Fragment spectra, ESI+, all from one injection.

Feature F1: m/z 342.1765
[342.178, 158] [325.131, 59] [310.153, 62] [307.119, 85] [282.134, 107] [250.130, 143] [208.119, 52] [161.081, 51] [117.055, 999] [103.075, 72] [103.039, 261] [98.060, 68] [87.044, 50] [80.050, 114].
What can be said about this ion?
Best ion formula, uncertain: C13H28NO9+. Estimated probability 0.70. tR 228 s.
Ranked candidates for C13H24O9 [M+NH4]+: COC(=O)COCCOCCOCCOCCOCC(=O)O: 0.27; none of these: 0.73
Peaks: 87.044 C4H7O2+; 103.039 C4H7O3+; 103.075 C5H11O2+; 117.055 C5H9O3+; 161.081 C7H13O4+ (loss of C6H15NO5); 342.178 C13H28NO9+ (precursor)

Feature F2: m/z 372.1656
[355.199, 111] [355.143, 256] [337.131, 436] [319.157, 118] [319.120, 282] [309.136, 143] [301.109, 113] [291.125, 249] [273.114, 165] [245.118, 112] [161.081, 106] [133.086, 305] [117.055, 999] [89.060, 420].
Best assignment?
Likely formula C17H22O8 ([M+NH4]+, ion C17H26NO8+). A better scan would help confirm this. Estimated probability 0.92. tR 231 s.
Peaks: 89.060 C4H9O2+; 117.055 C5H9O3+; 161.081 C7H13O4+; 245.118 C15H17O3+ (loss of C2H9NO5)

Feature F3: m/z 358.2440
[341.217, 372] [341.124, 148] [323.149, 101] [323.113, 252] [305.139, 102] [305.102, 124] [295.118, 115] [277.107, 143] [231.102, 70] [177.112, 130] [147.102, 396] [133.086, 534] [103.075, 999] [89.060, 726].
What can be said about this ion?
[M+NH4]+ of C15H32O8; a weak lead is COCCOCCOCCOCCOCCOCCOCCO or something close to it. Class: Organooxygen compounds. Estimated probability 0.51. tR 231 s.
Ranked candidates for C15H32O8 [M+NH4]+: COCCOCCOCCOCCOCCOCCOCCO: 0.40; none of these: 0.60
Peaks: 89.060 C4H9O2+; 103.075 C5H11O2+; 147.102 C7H15O3+; 177.112 C8H17O4+ (loss of C7H19NO4); 341.217 C15H33O8+ (loss of NH3)

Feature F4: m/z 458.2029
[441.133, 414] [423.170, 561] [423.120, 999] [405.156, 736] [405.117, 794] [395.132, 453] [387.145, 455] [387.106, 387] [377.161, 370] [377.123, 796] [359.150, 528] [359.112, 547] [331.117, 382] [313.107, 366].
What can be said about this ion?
Likely formula C21H28O10 ([M+NH4]+, ion C21H32NO10+). tR 233 s.

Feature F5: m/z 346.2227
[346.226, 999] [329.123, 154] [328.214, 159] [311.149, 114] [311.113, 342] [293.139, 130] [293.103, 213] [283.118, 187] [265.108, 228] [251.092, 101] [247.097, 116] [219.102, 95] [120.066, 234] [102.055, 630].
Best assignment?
Small ions: 120.066 C4H10NO3+, 102.055 C4H8NO2+. No formula scored well. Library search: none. tR 235 s.

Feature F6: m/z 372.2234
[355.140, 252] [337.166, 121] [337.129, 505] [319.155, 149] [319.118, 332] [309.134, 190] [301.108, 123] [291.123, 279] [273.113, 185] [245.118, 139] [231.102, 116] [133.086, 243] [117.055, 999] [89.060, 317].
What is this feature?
Likely formula C15H30O9 ([M+NH4]+, ion C15H34NO9+). Some main peaks are unassigned, so the spectrum may be mixed. tR 236 s.

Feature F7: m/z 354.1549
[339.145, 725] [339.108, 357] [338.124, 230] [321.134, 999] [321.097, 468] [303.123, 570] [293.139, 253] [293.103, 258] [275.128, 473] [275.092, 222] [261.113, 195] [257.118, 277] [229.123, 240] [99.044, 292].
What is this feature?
Best ion formula, uncertain: C17H24NO7+. Estimated probability 0.81. tR 240 s.
Peaks: 99.044 C5H7O2+; 229.123 C15H17O2+ (loss of C2H7NO5); 257.118 C16H17O3+ (loss of CH7NO4); 261.113 C15H17O4+ (loss of C2H7NO3); 275.092 C15H15O5+ (loss of C2H9NO2); 275.128 C16H19O4+ (loss of CH5NO3); 293.103 C15H17O6+ (loss of C2H7NO); 293.139 C16H21O5+ (loss of CH3NO2); 338.124 C16H20NO7+ (loss of CH4)

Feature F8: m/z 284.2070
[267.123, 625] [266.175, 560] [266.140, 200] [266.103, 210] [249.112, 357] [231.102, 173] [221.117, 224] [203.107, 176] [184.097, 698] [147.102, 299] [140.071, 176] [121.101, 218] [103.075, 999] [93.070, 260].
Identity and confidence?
[M+NH4]+ of C12H26O6; probably 2,5,8,11,14,17-Hexaoxaoctadecane, COCCOCCOCCOCCOCCOC or a near isomer. Some main peaks are unassigned, so the spectrum may be mixed. tR 244 s.

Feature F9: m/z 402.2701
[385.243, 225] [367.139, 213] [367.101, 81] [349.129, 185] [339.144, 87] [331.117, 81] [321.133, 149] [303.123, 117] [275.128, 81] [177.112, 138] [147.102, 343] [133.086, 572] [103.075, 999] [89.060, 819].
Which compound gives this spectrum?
[M+NH4]+ of C17H36O9; a weak lead is COCCOCCOCCOCCOCCOCCOCCOCCO or something close to it. Estimated probability 0.52. tR 246 s.
Ranked candidates for C17H36O9 [M+NH4]+: COCCOCCOCCOCCOCCOCCOCCOCCO: 0.35; none of these: 0.65
Peaks: 89.060 C4H9O2+; 103.075 C5H11O2+; 147.102 C7H15O3+; 177.112 C8H17O4+; 385.243 C17H37O9+ (loss of NH3)

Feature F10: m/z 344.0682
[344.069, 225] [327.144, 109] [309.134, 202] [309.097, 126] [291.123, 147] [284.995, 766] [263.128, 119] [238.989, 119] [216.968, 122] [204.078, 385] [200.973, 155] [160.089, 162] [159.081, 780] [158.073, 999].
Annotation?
Reads as calcium adduct ion (CaC9H22NO8S+). Estimated probability 0.66. tR 250 s.

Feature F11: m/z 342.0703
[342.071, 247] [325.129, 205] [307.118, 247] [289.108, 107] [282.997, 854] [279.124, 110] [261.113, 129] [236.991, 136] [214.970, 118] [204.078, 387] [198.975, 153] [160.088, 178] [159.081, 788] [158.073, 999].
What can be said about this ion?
Best ion formula, uncertain: C15H21BrNO3+. Estimated probability 0.65. tR 251 s.
Peaks: 158.073 C11H10O+•; 159.081 C11H11O+ (loss of C4H10BrNO2); 160.088 C11H12O+•; 198.975 C8H8BrO+ (loss of C7H13NO2); 204.078 C12H12O3+•; 214.970 C8H8BrO2+ (loss of C7H13NO); 236.991 C11H10BrO+ (loss of C4H11NO2); 282.997 C12H12BrO3+ (loss of C3H9N); 342.071 C15H21BrNO3+ (precursor)

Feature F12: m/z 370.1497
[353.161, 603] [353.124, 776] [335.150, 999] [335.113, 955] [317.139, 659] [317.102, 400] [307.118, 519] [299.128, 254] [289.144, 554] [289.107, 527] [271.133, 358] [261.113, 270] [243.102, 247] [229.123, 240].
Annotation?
Likely formula C17H20O8 ([M+NH4]+, ion C17H24NO8+). Estimated probability 0.88. tR 253 s.
Peaks: 229.123 C15H17O2+ (loss of C2H7NO6); 243.102 C15H15O3+ (loss of C2H9NO5); 261.113 C15H17O4+ (loss of C2H7NO4); 289.107 C16H17O5+ (loss of CH7NO3); 307.118 C16H19O6+ (loss of CH5NO2); 317.102 C17H17O6+ (loss of 2 H2O + NH3); 335.113 C17H19O7+ (loss of H2O + NH3); 353.124 C17H21O8+ (loss of NH3)

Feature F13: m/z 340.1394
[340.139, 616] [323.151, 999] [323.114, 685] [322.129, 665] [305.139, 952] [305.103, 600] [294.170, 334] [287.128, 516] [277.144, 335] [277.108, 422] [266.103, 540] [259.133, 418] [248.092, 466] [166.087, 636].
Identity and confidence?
Composition C16H22NO7+; not identified further. Estimated probability 1.00. tR 253 s.
Peaks: 166.087 C9H12NO2+ (loss of C7H10O5); 248.092 C13H14NO4+ (loss of C3H8O3); 266.103 C13H16NO5+ (loss of C3H6O2); 277.108 C15H17O5+ (loss of CH5NO2); 305.103 C16H17O6+ (loss of H2O + NH3); 322.129 C16H20NO6+ (loss of H2O); 340.139 C16H22NO7+ (precursor)

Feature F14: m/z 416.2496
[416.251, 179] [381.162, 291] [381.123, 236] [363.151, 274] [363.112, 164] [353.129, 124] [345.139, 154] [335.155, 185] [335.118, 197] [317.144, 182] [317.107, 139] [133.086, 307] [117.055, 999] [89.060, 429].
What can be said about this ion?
[M+NH4]+ of C17H34O10; a weak lead is COC(=O)COCCOCCOCCOCCOCCOCCOCCO or something close to it. tR 254 s.

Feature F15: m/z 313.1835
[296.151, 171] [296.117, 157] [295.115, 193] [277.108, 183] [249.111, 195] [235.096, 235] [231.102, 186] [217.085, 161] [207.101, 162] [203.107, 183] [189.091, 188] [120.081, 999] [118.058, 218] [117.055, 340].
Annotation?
Small ions: 117.055 C5H9O3+. No formula scored well. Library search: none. tR 256 s.

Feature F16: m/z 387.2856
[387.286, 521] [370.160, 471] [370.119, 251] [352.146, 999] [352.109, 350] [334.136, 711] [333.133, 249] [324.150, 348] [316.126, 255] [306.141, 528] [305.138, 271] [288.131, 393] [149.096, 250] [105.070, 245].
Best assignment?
Composition C20H39N2O5+; not identified further. A better scan would help confirm this. Some main peaks are unassigned, so the spectrum may be mixed. tR 256 s.

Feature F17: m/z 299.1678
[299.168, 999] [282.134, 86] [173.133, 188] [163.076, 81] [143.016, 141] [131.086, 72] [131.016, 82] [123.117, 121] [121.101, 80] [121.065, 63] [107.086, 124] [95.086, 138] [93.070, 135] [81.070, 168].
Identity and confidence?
Best ion formula, uncertain: C16H27O3S+. Estimated probability 0.75. tR 257 s.
Peaks: 81.070 C6H9+; 93.070 C7H9+; 95.086 C7H11+; 107.086 C8H11+ (loss of C8H16O3S); 121.065 C8H9O+ (loss of C8H18O2S); 121.101 C9H13+ (loss of C7H14O3S); 123.117 C9H15+ (loss of C7H12O3S); 131.016 C5H7O2S+ (loss of C11H20O); 131.086 C10H11+ (loss of C6H16O3S); 143.016 C6H7O2S+ (loss of C10H20O); 163.076 C10H11O2+ (loss of C6H16OS); 173.133 C13H17+ (loss of C3H10O3S); 299.168 C16H27O3S+ (precursor)

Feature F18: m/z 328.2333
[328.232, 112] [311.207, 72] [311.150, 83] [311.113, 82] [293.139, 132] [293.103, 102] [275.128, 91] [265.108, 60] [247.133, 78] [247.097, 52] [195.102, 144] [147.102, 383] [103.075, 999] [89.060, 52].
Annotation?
[M+NH4]+ of C14H30O7; best candidate, uncertain: COCCOCCOCCOCCOCCOCCOC. Class: Organooxygen compounds. Estimated probability 0.55. tR 260 s.
Ranked candidates for C14H30O7 [M+NH4]+: COCCOCCOCCOCCOCCOCCOC: 0.55; none of these: 0.45
Peaks: 89.060 C4H9O2+; 103.075 C5H11O2+; 147.102 C7H15O3+ (loss of C7H19NO4); 311.207 C14H31O7+ (loss of NH3); 328.232 C14H34NO7+ (precursor)

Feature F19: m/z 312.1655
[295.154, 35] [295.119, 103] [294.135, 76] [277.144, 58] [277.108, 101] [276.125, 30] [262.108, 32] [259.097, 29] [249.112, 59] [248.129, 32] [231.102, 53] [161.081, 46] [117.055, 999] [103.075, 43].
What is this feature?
[M+NH4]+ of C12H22O8; a weak lead is COC(=O)COCCOCCOCCOCC(=O)OC or something close to it. Estimated probability 0.51. tR 263 s.
Ranked candidates for C12H22O8 [M+NH4]+: COC(=O)COCCOCCOCCOCC(=O)OC: 0.17; O=C(O)CCOCCOCCOCCOCCC(=O)O: 0.06; none of these: 0.77
Peaks: 103.075 C5H11O2+; 117.055 C5H9O3+ (loss of C7H17NO5); 161.081 C7H13O4+ (loss of C5H13NO4)

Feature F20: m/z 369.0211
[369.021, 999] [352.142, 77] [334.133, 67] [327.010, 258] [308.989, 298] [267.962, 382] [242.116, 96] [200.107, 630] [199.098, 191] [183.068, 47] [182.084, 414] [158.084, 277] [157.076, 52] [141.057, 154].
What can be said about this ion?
Precursor loses C2H2O to 327.010. Small ions: 157.076 C10H9N2+. No formula scored well. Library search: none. tR 264 s.

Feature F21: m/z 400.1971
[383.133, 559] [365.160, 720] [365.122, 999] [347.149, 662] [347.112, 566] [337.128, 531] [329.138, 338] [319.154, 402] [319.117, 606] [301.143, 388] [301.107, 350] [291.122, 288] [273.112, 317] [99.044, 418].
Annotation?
Likely formula C19H26O8 ([M+NH4]+, ion C19H30NO8+). Estimated probability 0.95. tR 264 s.
Peaks: 99.044 C5H7O2+; 273.112 C16H17O4+ (loss of C3H13NO4); 291.122 C16H19O5+ (loss of C3H11NO3); 301.107 C17H17O5+ (loss of C2H13NO3); 301.143 C18H21O4+ (loss of CH9NO4); 319.117 C17H19O6+ (loss of C2H11NO2); 319.154 C18H23O5+ (loss of CH7NO3); 329.138 C19H21O5+ (loss of H9NO3); 337.128 C17H21O7+ (loss of C2H9NO); 347.149 C19H23O6+ (loss of 2 H2O + NH3); 365.160 C19H25O7+ (loss of H2O + NH3)

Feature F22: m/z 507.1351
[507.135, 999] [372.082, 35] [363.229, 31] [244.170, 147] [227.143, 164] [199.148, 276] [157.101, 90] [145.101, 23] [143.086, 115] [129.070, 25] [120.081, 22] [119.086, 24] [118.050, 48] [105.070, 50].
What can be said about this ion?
Small ions: 157.101 C12H13+, 143.086 C11H11+, 129.070 C10H9+, 120.081 C8H10N+, 119.086 C9H11+, 118.050 C4H8NO3+, 105.070 C8H9+. No formula scored well. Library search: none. tR 267 s.

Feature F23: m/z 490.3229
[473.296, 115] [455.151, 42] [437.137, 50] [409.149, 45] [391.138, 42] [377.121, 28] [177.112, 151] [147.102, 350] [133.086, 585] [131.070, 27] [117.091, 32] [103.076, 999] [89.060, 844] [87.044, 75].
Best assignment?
[M+NH4]+ of C21H44O11, probably COCCOCCOCCOCCOCCOCCOCCOCCOCCOCCO. Class: Organooxygen compounds. Estimated probability 0.74. tR 270 s.
Ranked candidates for C21H44O11 [M+NH4]+: COCCOCCOCCOCCOCCOCCOCCOCCOCCOCCO: 0.74; none of these: 0.26
Peaks: 87.044 C4H7O2+; 89.060 C4H9O2+; 103.076 C5H11O2+ (piece *CCOCCOC); 147.102 C7H15O3+ (piece *CCOCCOCCOC); 177.112 C8H17O4+; 473.296 C21H45O11+ (loss of NH3)

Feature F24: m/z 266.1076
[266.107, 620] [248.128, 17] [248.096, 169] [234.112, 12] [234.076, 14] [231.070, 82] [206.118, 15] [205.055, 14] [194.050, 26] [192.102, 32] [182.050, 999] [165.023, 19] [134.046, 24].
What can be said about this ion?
[M+H]+ of C11H15N5OS, probably CSc1nc(NCC=C(C)CO)c2[nH]cnc2n1. Estimated probability 0.80. tR 273 s.
Ranked candidates for C11H15N5OS [M+H]+: CSc1nc(NCC=C(C)CO)c2[nH]cnc2n1: 0.80; none of these: 0.20
Peaks: 182.050 C6H8N5S+ (piece *Nc1nc(SC)nc2nc[nH]c12); 231.070 C11H11N4S+ (loss of H2O + NH3); 248.096 C11H14N5S+ (loss of H2O); 266.107 C11H16N5OS+ (precursor)

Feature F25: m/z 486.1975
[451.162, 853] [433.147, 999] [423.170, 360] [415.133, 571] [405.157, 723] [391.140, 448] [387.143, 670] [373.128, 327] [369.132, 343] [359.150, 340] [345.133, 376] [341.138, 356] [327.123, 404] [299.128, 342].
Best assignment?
Likely formula C22H28O11 ([M+NH4]+, ion C22H32NO11+). tR 274 s.

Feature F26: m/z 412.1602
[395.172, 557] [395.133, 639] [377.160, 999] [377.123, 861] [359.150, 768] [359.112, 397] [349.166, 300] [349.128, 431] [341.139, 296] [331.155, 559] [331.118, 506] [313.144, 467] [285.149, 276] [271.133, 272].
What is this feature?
Likely formula C19H22O9 ([M+NH4]+, ion C19H26NO9+). Estimated probability 0.90. tR 276 s.
Peaks: 271.133 C17H19O3+ (loss of C2H7NO6); 285.149 C18H21O3+ (loss of CH5NO6); 331.118 C18H19O6+ (loss of CH7NO3); 349.128 C18H21O7+ (loss of CH5NO2); 377.123 C19H21O8+ (loss of H2O + NH3); 395.133 C19H23O9+ (loss of NH3)

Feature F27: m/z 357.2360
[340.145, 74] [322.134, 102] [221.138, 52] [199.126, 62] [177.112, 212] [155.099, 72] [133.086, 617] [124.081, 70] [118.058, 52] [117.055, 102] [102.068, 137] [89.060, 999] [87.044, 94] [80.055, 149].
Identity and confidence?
Small ions: 117.055 C5H9O3+, 89.060 C4H9O2+, 87.044 C4H7O2+. Often a marker: 89.060 (polyethylene glycol unit); isomers are possible. No formula scored well. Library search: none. tR 278 s.

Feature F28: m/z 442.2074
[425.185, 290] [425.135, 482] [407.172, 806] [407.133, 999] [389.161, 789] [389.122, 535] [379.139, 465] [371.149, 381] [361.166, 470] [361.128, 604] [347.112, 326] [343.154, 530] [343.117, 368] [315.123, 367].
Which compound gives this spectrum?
Likely formula C21H28O9 ([M+NH4]+, ion C21H32NO9+). Estimated probability 0.92. tR 281 s.
Peaks: 315.123 C18H19O5+ (loss of C3H13NO4); 343.117 C19H19O6+ (loss of C2H13NO3); 343.154 C20H23O5+ (loss of CH9NO4); 347.112 C18H19O7+ (loss of C3H13NO2); 361.128 C19H21O7+ (loss of C2H11NO2); 361.166 C20H25O6+ (loss of CH7NO3); 371.149 C21H23O6+ (loss of H9NO3); 379.139 C19H23O8+ (loss of C2H9NO); 389.161 C21H25O7+ (loss of 2 H2O + NH3)

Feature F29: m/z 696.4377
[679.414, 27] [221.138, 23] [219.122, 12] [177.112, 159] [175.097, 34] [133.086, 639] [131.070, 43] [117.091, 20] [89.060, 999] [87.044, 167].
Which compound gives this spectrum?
[M+NH4]+ of C30H62O16, probably HO-PEG15-OH, OCCOCCOCCOCCOCCOCCOCCOCCOCCOCCOCCOCCOCCOCCOCCO. Estimated probability 0.89. tR 282 s.
Ranked candidates for C30H62O16 [M+NH4]+: HO-PEG15-OH, OCCOCCOCCOCCOCCOCCOCCOCCOCCOCCOCCOCCOCCOCCOCCO: 0.89; none of these: 0.11
Peaks: 87.044 C4H7O2+; 89.060 C4H9O2+ (piece *CCOCCO); 131.070 C6H11O3+; 177.112 C8H17O4+ (piece *CCOCCOCCOCCO)

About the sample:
Source given for the study: Ocean Environmental Samples
MS platform: Q Exactive
Method: Q Exactive LC-MS
Study: 220420 PlumesBlooms EnvMetabOrbi
